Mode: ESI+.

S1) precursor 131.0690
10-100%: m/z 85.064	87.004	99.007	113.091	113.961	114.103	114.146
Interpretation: Tentative composition C6H11O3+. A better scan would help confirm this. Some main peaks are unassigned, so the spectrum may be mixed. RT 2.1 min.

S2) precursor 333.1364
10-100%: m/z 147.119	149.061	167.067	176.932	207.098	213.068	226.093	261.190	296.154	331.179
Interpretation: Tentative composition C18H21O6+. A better scan would help confirm this. Some main peaks are unassigned, so the spectrum may be mixed. RT 3.6 min.

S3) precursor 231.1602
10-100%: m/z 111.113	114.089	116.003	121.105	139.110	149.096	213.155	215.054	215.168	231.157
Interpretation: Tentative composition C12H23O4+. A better scan would help confirm this. RT 4.8 min.

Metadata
Source: Homo sapiens
Acquired on: maXis
Material: skin swab, Foot
Method: C18 positive ESI, maXis Q-TOF
Clinical group: healthy
Treatment: no beauty products
Time: week 1.5
Dataset: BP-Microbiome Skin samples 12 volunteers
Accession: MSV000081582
